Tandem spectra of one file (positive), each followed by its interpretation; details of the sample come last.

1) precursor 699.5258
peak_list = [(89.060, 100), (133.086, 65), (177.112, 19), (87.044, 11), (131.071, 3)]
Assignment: Tentatively CCCCCCCCCCCCCCOCCOCCOCCOCCOCCOCCOCCOCCOCCOCCOCCO or a related isomer (C36H74O12, [M+H]+). (p = 0.60). RT 387 s.
Chance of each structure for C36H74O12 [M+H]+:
  60% CCCCCCCCCCCCCCOCCOCCOCCOCCOCCOCCOCCOCCOCCOCCOCCO
  40% none of these
Peak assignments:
  m/z 177.112 C8H17O4+
  m/z 133.086 C6H13O3+
  m/z 89.060 C4H9O2+
  m/z 87.044 C4H7O2+

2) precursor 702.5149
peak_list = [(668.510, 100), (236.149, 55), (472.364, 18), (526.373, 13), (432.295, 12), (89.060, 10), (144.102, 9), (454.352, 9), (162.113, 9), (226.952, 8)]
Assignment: Candidate ion formulas, none certain: C38H72NO10+ 0.77. Under C38H72NO10+: fragment formulas: 526.373 C29H52NO7+, 472.364 C26H50NO6+, 454.352 C26H48NO5+, 432.295 C22H42NO7+, 236.149 C10H22NO5+, 162.113 C7H16NO3+, 144.102 C7H14NO2+. RT 388 s.

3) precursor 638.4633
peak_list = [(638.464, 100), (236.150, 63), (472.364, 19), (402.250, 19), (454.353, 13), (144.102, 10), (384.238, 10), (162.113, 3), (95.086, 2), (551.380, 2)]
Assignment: Candidate ion formulas, none certain: C36H64NO8+ 0.87. Under C36H64NO8+: fragments: 472.364 C26H50NO6+, 454.353 C26H48NO5+, 402.250 C20H36NO7+, 384.238 C20H34NO6+, 236.150 C10H22NO5+, 162.113 C7H16NO3+, 144.102 C7H14NO2+. RT 389 s.

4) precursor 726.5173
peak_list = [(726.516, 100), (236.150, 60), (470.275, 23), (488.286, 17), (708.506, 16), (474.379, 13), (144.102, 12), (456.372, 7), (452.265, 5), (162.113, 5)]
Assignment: Tentative composition C40H72NO10+. RT 390 s.
Peak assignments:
  m/z 726.516 precursor
  m/z 708.506 C40H70NO9+ (loss of H2O)
  m/z 488.286 C24H42NO9+
  m/z 474.379 C26H52NO6+
  m/z 470.275 C24H40NO8+
  m/z 452.265 C24H38NO7+
  m/z 236.150 C10H22NO5+
  m/z 162.113 C7H16NO3+
  m/z 144.102 C7H14NO2+

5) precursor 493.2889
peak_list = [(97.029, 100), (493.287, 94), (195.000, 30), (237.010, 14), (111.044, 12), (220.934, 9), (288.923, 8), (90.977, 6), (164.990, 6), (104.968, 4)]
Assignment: Low-mass fragments fit 111.044 C6H7O2+, 97.029 C5H5O2+. RT 391 s.

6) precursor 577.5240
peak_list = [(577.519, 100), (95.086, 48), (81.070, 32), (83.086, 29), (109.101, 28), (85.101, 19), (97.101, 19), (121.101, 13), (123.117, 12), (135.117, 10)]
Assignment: Low-mass fragments fit 135.117 C10H15+, 123.117 C9H15+, 121.101 C9H13+, 109.101 C8H13+, 97.101 C7H13+, 95.086 C7H11+, 85.101 C6H13+, 83.086 C6H11+, 81.070 C6H9+. RT 392 s.

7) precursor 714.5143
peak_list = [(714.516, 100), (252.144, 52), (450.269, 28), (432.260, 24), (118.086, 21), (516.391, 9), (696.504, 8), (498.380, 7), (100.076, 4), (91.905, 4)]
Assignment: Precursor loses H2O to 696.504. Candidate ion formulas, none certain: C39H72NO10+ 0.88. Top candidate: [M+H]+ of C39H71NO10. Under C39H72NO10+: fragment formulas: 696.504 C39H70NO9+, 516.391 C28H54NO7+, 498.380 C28H52NO6+, 450.269 C21H40NO9+, 432.260 C21H38NO8+, 252.144 C10H22NO6+, 118.086 C5H12NO2+, 100.076 C5H10NO+. RT 399 s.

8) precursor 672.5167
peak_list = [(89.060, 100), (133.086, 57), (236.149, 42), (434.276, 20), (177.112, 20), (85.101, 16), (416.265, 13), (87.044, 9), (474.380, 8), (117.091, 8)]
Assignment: Low-mass fragments fit 133.086 C6H13O3+, 89.060 C4H9O2+, 87.044 C4H7O2+, 85.101 C6H13+. RT 399 s.

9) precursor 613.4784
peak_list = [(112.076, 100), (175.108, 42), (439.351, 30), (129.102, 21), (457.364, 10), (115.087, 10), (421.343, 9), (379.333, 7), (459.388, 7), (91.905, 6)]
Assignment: Low-mass fragments fit 129.102 C6H13N2O+, 115.087 C5H11N2O+, 112.076 C6H10NO+. Candidate ion formulas, none certain: C34H65N2O7+ 0.49. RT 403 s.

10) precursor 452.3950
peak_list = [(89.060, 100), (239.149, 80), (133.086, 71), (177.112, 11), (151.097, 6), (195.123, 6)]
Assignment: [M+NH4]+ of C24H50O6; probably CCCCCCCCCCCCCCOCCOCCOCCOCCOCCO or a near isomer. (p = 0.75). RT 404 s.
Chance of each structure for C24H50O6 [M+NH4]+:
  75% CCCCCCCCCCCCCCOCCOCCOCCOCCOCCO
  25% none of these
Peak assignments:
  m/z 239.149 C10H23O6+
  m/z 195.123 C8H19O5+
  m/z 151.097 C6H15O4+

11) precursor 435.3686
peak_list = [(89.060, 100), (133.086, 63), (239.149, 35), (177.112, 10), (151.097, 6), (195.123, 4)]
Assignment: Tentatively CCCCCCCCCCCCCCOCCOCCOCCOCCOCCO or a related isomer (C24H50O6, [M+H]+). Likely class: Organooxygen compounds. (p = 0.53). RT 404 s.
Chance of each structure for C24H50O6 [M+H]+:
  53% CCCCCCCCCCCCCCOCCOCCOCCOCCOCCO
  3% CCCCCCCCCCCCC(C)OCCOCCOCCOCCOCCO (in silico)
  44% none of these
Peak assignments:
  m/z 239.149 C10H23O6+
  m/z 195.123 C8H19O5+
  m/z 151.097 C6H15O4+

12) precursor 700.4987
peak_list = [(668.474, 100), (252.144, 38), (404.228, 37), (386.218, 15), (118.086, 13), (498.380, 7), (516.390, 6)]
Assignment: Precursor loses CH4O to 668.474. Candidate ion formulas, none certain: C38H70NO10+ 0.78. Under C38H70NO10+: fragment formulas: 668.474 C37H66NO9+, 516.390 C28H54NO7+, 498.380 C28H52NO6+, 404.228 C19H34NO8+, 386.218 C19H32NO7+, 252.144 C10H22NO6+, 118.086 C5H12NO2+. RT 407 s.

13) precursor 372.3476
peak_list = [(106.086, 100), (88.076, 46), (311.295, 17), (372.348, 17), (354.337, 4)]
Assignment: [M+H]+ of C22H45NO3; probably N,N-bis(2-hydroxyethyl)octadecanamide, CCCCCCCCCCCCCCCCCC(=O)N(CCO)CCO or a near isomer. (p = 0.77). RT 413 s.
Chance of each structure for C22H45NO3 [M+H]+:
  77% N,N-bis(2-hydroxyethyl)octadecanamide, CCCCCCCCCCCCCCCCCC(=O)N(CCO)CCO
  23% none of these
Peak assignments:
  m/z 372.348 precursor
  m/z 311.295 C20H39O2+ (loss of C2H7NO)
  m/z 106.086 C4H12NO2+
  m/z 88.076 C4H10NO+

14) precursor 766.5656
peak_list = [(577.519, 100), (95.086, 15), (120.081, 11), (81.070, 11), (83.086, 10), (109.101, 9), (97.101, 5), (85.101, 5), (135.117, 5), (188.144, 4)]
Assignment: Low-mass fragments fit 120.081 C8H10N+, 109.101 C8H13+, 97.101 C7H13+, 95.086 C7H11+, 85.101 C6H13+, 83.086 C6H11+, 81.070 C6H9+. RT 414 s.

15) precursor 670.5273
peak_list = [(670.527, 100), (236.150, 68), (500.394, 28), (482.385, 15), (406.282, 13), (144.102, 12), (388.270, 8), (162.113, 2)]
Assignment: Candidate ion formulas, none certain: C38H72NO8+ 0.54. Top candidate: [M+H]+ of C38H71NO8. Under C38H72NO8+: assigned ions: 500.394 C28H54NO6+, 482.385 C28H52NO5+, 406.282 C20H40NO7+, 388.270 C20H38NO6+, 236.150 C10H22NO5+, 144.102 C7H14NO2+. RT 417 s.

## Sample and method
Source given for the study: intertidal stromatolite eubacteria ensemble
MS platform: Q Exactive
Study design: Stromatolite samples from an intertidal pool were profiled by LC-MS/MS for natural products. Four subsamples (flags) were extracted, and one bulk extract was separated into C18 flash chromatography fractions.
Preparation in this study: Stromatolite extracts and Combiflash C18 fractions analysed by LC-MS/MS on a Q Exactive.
Setting: intertidal pool
Title: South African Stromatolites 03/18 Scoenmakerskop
